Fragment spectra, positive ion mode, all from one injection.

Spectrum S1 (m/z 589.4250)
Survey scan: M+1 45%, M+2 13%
197.0807   100 [C10H13O4+]
81.0705   89 [C6H9+]
91.0548   67 [C7H7+]
67.0550   67 [C5H7+]
93.0704   58 [C7H9+]
105.0705   50 [C8H9+]
79.0549   50 [C6H7+]
95.0860   49 [C7H11+]
119.0858   36 [C9H11+]
55.0551   36 [C4H7+]
Which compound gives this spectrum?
Tentative composition C39H57O4+. Elutes at 12.0 min. Collision energy 60.

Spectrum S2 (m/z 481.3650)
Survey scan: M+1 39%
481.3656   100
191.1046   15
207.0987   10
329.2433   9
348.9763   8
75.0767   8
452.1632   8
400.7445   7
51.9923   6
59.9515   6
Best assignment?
Composition C30H50NaO3+; not identified further. Another ion of the same compound would help confirm this. Elutes at 12.1 min. Collision energy 60.

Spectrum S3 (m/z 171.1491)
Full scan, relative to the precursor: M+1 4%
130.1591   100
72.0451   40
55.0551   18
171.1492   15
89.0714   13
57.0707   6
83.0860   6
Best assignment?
Tentatively 3-Cyclohexyl-1,1-dimethylurea, CN(C)C(=O)NC1CCCCC1 (C9H18N2O, [M+H]+). Some main peaks are unassigned, so the spectrum may be mixed. Elutes at 12.1 min. Collision energy 60.

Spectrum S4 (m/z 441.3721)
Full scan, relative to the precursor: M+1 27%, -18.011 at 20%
81.0705   100 [C6H9+]
95.0861   68 [C7H11+]
67.0550   62 [C5H7+]
91.0546   54 [C7H7+]
69.0707   54 [C5H9+]
55.0551   54 [C4H7+]
93.0704   50 [C7H9+]
105.0703   46 [C8H9+]
119.0857   42 [C9H11+]
79.0547   41 [C6H7+]
What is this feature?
C30H49O2+; most likely C30H48O2 as [M+H]+. No structure assigned. Class: Prenol lipids. Elutes at 12.1 min. Collision energy 60.
Candidates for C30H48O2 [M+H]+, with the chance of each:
  Soyaspongenol C, CC1(C)C=CC2(C)CCC3(C)C(=CCC4C5(C)CCC(O)C(C)(CO)C5CCC43C)C2C1 (0.08)
  betulone, C=C(C)C1CCC2(CO)CCC3(C)C(CCC4C5(C)CCC(=O)C(C)(C)C5CCC43C)C12 (0.08)
  allobetulone, CC1(C)CCC23CCC4(C)C(CCC5C6(C)CCC(=O)C(C)(C)C6CCC54C)C2C1OC3 (0.06)
  something else (0.78)

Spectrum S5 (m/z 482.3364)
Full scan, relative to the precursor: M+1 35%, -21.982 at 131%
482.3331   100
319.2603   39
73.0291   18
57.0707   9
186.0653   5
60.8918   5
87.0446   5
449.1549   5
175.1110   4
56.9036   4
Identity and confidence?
Fragments with one fitting formula: 87.0446 C4H7O2+, 73.0291 C3H5O2+. No confident formula. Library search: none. Elutes at 12.2 min. Collision energy 60.

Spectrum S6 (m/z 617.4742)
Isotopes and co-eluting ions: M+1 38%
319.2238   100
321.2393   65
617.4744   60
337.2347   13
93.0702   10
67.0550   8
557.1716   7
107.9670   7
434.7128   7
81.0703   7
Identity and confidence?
Fragments with one fitting formula: 93.0702 C7H9+, 81.0703 C6H9+, 67.0550 C5H7+. Tentative formulas, best first: C33H65N2O8+ 0.25. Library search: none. Elutes at 12.2 min. Collision energy 60.

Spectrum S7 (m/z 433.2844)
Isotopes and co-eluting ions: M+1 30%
188.1071   100 [C12H14NO+]
216.1392   76 [C14H18NO+]
173.0835   60 [C11H11NO+•]
433.2850   55 [precursor]
375.2059   53
231.1490   53
188.0935   34
203.1176   33
377.2221   32
144.0809   28 [C10H10N+]
Identity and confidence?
[M+H]+ of C28H36N2O2, probably CCOc1ccc2c(c1)C(C)=CC(C)(C)N2c1cc(OCC)cc2c1NC(C)(C)C=C2C. Elutes at 12.2 min. Collision energy 60.
Candidates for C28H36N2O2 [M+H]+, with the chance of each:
  CCOc1ccc2c(c1)C(C)=CC(C)(C)N2c1cc(OCC)cc2c1NC(C)(C)C=C2C (0.73)
  something else (0.27)

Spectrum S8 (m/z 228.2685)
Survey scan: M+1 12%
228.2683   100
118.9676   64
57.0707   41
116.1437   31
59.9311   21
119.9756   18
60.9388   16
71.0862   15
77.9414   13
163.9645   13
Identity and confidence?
Tentative composition C15H34N+. Elutes at 12.2 min. Collision energy 60.

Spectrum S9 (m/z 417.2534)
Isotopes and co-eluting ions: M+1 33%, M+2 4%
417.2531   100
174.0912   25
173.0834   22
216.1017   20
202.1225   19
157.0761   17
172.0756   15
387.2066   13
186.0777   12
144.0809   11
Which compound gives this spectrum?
Fragments with one fitting formula: 144.0809 C10H10N+. No confident formula. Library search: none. Elutes at 12.3 min. Collision energy 60.

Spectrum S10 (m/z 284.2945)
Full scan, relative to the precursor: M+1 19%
284.2945   100 [precursor]
72.0451   15 [C3H6NO+]
57.0707   14 [C4H9+]
116.1072   5 [C6H14NO+]
102.0918   4 [C5H12NO+]
100.0761   4 [C5H10NO+]
71.0863   3 [C5H11+]
55.0550   2 [C4H7+]
130.1227   2 [C7H16NO+]
87.0684   1
Best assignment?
[M+H]+ of C18H37NO; a weak lead is N,N-dimethylhexadecanamide, CCCCCCCCCCCCCCCC(=O)N(C)C or something close to it. Class: Fatty Acyls. Elutes at 12.5 min. Collision energy 60.
Candidates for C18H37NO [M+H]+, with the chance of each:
  N,N-dimethylhexadecanamide, CCCCCCCCCCCCCCCC(=O)N(C)C (0.63)
  something else (0.37)

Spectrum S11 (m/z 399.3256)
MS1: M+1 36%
173.0961   100 [C12H13O+]
191.1066   52 [C12H15O2+]
158.0726   27 [C11H10O+•]
145.1014   27 [C11H13+]
105.0704   26 [C8H9+]
175.1116   25 [C12H15O+]
91.0546   25 [C7H7+]
381.3136   22
129.0701   18 [C10H9+]
130.0781   17 [C10H10+•]
Identity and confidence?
[M+H]+ of C27H42O2; a weak lead is CC(C)CCCC(C)C1CCC2C3=C(CCC21C)C1(C)CCC(O)CC1=CC3=O or something close to it. Class: Steroids and steroid derivatives. Elutes at 12.5 min. Collision energy 60.
Candidates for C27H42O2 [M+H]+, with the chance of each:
  CC(C)CCCC(C)C1CCC2C3=C(CCC21C)C1(C)CCC(O)CC1=CC3=O (0.23)
  CC1=C(C=CC2=CCCC3(C)C2CCC3C(C)CCCC(C)C)CC(O)CC1=O (0.06)
  CC(C)CCCC(C)C1CCC2C3C=CC4=CC(=O)CC(O)C4(C)C3CCC12C (0.06)
  something else (0.65)

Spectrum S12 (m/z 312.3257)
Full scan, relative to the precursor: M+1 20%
312.3257   100 [precursor]
57.0707   30 [C4H9+]
256.2629   25
88.0763   17 [C4H10NO+]
102.0916   8 [C5H12NO+]
55.0550   7 [C4H7+]
74.0605   4 [C3H8NO+]
71.0863   3 [C5H11+]
69.0708   3 [C5H9+]
81.0704   2 [C6H9+]
What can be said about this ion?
[M+H]+ of C20H41NO; a weak lead is N-(4-methylpentyl)tetradecanamide, CCCCCCCCCCCCCC(=O)NCCCC(C)C or something close to it. Class: Fatty Acyls. Elutes at 12.5 min. Collision energy 60.

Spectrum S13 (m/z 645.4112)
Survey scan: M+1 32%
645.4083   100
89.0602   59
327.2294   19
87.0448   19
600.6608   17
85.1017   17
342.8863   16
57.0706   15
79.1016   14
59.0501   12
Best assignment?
Fragments with one fitting formula: 89.0602 C4H9O2+, 87.0448 C4H7O2+, 85.1017 C6H13+. Tentative formulas, best first: C36H57N2O8+ 0.19. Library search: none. Elutes at 12.6 min. Collision energy 60.

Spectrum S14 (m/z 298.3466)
298.3465   100 [precursor]
57.0707   57 [C4H9+]
186.2214   23 [C12H28N+]
58.0296   22
71.0863   18 [C5H11+]
102.0919   10
55.0550   7 [C4H7+]
102.1280   6 [C6H16N+]
88.0762   6
116.1073   5
Best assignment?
Tentative composition C20H44N+. The call may need more than this one scan. The spectrum may be mixed. Elutes at 12.6 min. Collision energy 60.

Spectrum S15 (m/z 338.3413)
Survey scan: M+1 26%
55.0552   100 [C4H7+]
57.0707   100 [C4H9+]
69.0706   84 [C5H9+]
83.0862   48 [C6H11+]
97.1016   31 [C7H13+]
81.0705   17 [C6H9+]
79.0548   16 [C6H7+]
95.0859   15 [C7H11+]
86.0610   11 [C4H8NO+]
71.0864   10 [C5H11+]
Best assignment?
C22H44NO+; most likely C22H43NO as [M+H]+. No structure assigned. Elutes at 12.7 min. Collision energy 60.

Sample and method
Sample origin: Rattus norvegicus
Acquired on: Thermo Q Exactive Orbitrap
Material: feces
Dose: 100 mg/kg body weight
Health: CCl4-induced liver fibrosis
Time: 2 weeks
This injection: chromatography: Reversed phase; ACQUITY UPLC HSS T3 (100 x 2.1mm, 1.8um); treatment: 40% CCl4 + corn oil(Two times each week)
Title: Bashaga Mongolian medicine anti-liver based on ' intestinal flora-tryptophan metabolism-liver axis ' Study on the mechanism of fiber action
